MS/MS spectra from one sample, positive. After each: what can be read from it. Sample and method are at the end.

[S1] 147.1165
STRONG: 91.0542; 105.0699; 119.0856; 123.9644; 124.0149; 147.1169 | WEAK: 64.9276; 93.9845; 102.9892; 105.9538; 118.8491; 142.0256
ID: Ion formula probably C11H15+. RT 308 s.

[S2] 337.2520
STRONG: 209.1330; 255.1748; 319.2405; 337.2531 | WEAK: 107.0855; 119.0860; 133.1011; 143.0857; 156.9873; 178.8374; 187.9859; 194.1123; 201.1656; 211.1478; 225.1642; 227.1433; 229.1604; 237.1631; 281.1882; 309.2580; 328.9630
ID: The ion is C24H33O+. RT 312 s.
Assigned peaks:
107.0855 C8H11+
119.0860 C9H11+
133.1011 C10H13+
143.0857 C11H11+
209.1330 C16H17+
211.1478 C16H19+
225.1642 C17H21+
227.1433 C16H19O+
237.1631 C18H21+
255.1748 C18H23O+
309.2580 C23H33+
337.2531 C24H33O+ precursor

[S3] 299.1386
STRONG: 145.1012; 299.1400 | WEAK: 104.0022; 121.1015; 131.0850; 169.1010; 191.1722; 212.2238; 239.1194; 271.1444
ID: Ion formula probably C17H19N2O3+. RT 314 s.
Chance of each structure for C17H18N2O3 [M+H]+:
Cc1cc(C)cc(CC2CC(=O)N(c3cc(C)on3)C2=O)c1: 10%
none of these: 90%
Assigned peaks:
145.1012 C11H13+
271.1444 C16H19N2O2+
299.1400 C17H19N2O3+ precursor

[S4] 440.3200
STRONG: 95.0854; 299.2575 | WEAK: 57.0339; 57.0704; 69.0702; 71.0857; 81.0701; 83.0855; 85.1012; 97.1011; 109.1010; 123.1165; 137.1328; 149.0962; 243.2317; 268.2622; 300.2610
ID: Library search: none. Tentative formulas, best first: C25H46NO3S+, score 0.19; C21H46NO8+, score 0.14. Small ions: 123.1165 C9H15+, 109.1010 C8H13+, 95.0854 C7H11+, 85.1012 C6H13+, 83.0855 C6H11+, 81.0701 C6H9+, 71.0857 C5H11+, 69.0702 C5H9+, 57.0704 C4H9+. RT 340 s.

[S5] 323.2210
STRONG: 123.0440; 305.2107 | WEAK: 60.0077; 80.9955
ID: Likely formula C19H30O4 ([M+H]+, ion C19H31O4+). RT 342 s.
Chance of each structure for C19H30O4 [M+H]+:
1-(3,5-dihydroxyphenyl)-12-hydroxytridecan-2-one, CC(O)CCCCCCCCCC(=O)Cc1cc(O)cc(O)c1: 24%
13-(3,5-dihydroxyphenyl)-12-hydroxytridecan-6-one, CCCCCC(=O)CCCCCC(O)Cc1cc(O)cc(O)c1: 4%
none of these: 72%
Assigned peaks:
123.0440 C7H7O2+
305.2107 C19H29O3+

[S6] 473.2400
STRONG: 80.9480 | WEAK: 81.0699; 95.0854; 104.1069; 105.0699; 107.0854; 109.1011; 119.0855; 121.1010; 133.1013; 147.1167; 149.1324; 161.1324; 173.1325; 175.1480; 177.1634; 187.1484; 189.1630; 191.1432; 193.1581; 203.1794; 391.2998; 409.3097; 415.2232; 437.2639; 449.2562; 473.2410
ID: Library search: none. Formula: undetermined. Losses from the precursor: HCl to 437.2639. Small ions: 173.1325 C13H17+, 161.1324 C12H17+, 149.1324 C11H17+, 121.1010 C9H13+, 119.0855 C9H11+, 104.1069 C5H14NO+, 95.0854 C7H11+, 81.0699 C6H9+. RT 346 s.

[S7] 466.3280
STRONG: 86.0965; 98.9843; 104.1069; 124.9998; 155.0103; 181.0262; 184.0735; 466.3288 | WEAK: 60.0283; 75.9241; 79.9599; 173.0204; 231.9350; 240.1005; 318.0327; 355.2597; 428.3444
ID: A weak lead: LPC O-15:1, C23H48NO6P, [M+H]+. RT 365 s.
Assigned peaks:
86.0965 C5H12N+
98.9843 H4O4P+
104.1069 C5H14NO+
124.9998 C2H6O4P+
155.0103 C3H8O5P+
173.0204 C3H10O6P+
181.0262 C5H10O5P+
184.0735 C5H15NO4P+
240.1005 C8H19NO5P+
466.3288 C23H49NO6P+ precursor

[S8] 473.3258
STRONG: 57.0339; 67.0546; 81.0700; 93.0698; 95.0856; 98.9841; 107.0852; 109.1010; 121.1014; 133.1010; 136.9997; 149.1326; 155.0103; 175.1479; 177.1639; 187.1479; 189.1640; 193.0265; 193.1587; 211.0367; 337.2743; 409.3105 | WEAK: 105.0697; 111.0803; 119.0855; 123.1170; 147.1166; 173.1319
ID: Likely formula C29H44O5 ([M+H]+, ion C29H45O5+). This scan alone may not settle the call. RT 368 s.
Assigned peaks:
57.0339 C3H5O+
67.0546 C5H7+
81.0700 C6H9+
93.0698 C7H9+
95.0856 C7H11+
105.0697 C8H9+
107.0852 C8H11+
109.1010 C8H13+
111.0803 C7H11O+
119.0855 C9H11+
121.1014 C9H13+
123.1170 C9H15+
133.1010 C10H13+
147.1166 C11H15+
149.1326 C11H17+
173.1319 C13H17+
175.1479 C13H19+
177.1639 C13H21+
187.1479 C14H19+
189.1640 C14H21+
193.1587 C13H21O+
337.2743 C21H37O3+
409.3105 C28H41O2+

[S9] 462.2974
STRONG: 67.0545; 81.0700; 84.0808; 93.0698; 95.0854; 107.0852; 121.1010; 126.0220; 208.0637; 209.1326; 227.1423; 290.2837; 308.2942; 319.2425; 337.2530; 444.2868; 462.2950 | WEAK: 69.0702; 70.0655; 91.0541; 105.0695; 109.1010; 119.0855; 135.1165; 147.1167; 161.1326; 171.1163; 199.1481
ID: Likely the lipid LPE O-18:3 (C23H44NO6P, [M+H]+). This scan alone may not settle the call. RT 369 s.
Assigned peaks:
67.0545 C5H7+
69.0702 C5H9+
70.0655 C4H8N+
81.0700 C6H9+
84.0808 C5H10N+
91.0541 C7H7+
93.0698 C7H9+
95.0854 C7H11+
105.0695 C8H9+
107.0852 C8H11+
109.1010 C8H13+
119.0855 C9H11+
121.1010 C9H13+
135.1165 C10H15+
147.1167 C11H15+
161.1326 C12H17+
171.1163 C13H15+
199.1481 C15H19+
209.1326 C16H17+
227.1423 C16H19O+
290.2837 C20H36N+
308.2942 C20H38NO+
444.2868 C23H43NO5P+
462.2950 C23H45NO6P+ precursor

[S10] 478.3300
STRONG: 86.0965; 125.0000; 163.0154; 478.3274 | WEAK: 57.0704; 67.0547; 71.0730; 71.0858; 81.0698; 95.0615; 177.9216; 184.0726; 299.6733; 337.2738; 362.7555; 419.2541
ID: Likely the lipid LPC 16:0 (C24H50NO7P, [M+H-H2O]+). RT 373 s.
Assigned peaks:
57.0704 C4H9+
67.0547 C5H7+
71.0858 C5H11+
81.0698 C6H9+
86.0965 C5H12N+
125.0000 C2H6O4P+
163.0154 C5H8O4P+
184.0726 C5H15NO4P+
337.2738 C21H37O3+
419.2541 C21H40O6P+
478.3274 C24H49NO6P+ precursor

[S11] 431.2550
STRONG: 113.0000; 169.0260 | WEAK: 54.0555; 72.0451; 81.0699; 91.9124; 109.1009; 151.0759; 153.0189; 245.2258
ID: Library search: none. Tentative formulas, best first: C22H40O6P+, score 0.67; C24H40KO4+, score 0.18; C27H36NaO3+, score 0.13. Top candidate: [M+H]+ of C22H39O6P. If C22H40O6P+: main product ions: 245.2258 C18H29+, 169.0260 C4H10O5P+, 151.0759 C9H11O2+, 113.0000 CH6O4P+, 109.1009 C8H13+. RT 397 s.

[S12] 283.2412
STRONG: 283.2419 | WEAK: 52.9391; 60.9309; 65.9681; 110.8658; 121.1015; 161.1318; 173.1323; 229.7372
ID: The ion is C21H31+. This scan alone may not settle the call. RT 398 s.

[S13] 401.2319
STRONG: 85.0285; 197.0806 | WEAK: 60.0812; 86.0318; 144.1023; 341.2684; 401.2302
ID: The ion is C24H33O5+. This scan alone may not settle the call. RT 401 s.
Assigned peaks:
85.0285 C4H5O2+
197.0806 C10H13O4+
401.2302 C24H33O5+ precursor

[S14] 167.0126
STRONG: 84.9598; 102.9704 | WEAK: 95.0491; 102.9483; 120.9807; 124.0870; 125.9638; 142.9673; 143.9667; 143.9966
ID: Likely calcium adduct ion: CaC5H7N2O2+. RT 415 s.

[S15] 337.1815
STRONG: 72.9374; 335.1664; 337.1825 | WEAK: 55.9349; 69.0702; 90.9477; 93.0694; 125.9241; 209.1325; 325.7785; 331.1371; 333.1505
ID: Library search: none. Tentative formulas, best first: C19H29O3S+, score 0.11. Small ions: 69.0702 C5H9+. RT 418 s.

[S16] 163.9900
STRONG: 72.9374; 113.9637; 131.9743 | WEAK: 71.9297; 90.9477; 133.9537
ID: Reads as inorganic or metal-containing ion. RT 441 s.

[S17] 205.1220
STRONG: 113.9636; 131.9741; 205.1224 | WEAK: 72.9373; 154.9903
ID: Reads as inorganic or metal-containing ion. RT 459 s.

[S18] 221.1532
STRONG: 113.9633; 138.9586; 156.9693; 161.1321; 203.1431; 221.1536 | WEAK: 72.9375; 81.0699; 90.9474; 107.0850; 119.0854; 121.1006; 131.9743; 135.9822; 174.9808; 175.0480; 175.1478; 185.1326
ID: Ion formula probably C14H21O2+. Some main peaks are unassigned, so the spectrum may be mixed. RT 469 s.

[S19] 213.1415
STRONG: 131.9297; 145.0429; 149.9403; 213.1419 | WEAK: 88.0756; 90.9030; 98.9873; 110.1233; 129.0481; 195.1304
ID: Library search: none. Formula: undetermined. Losses from the precursor: H2O to 195.1304. RT 482 s.

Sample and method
Species: Mus musculus
Acquired on: Q Exactive
Strain: C57BL/6N
Social defeat: SHC
Treatment: vehicle (borate-buffered saline)
Method: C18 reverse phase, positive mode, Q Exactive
Time: day -1
Material: feces
Setting: chronic disruption of rhythms
Latitude and longitude as deposited: 40.10 N, 107.25 W
Dataset: ONR Primary - Stool
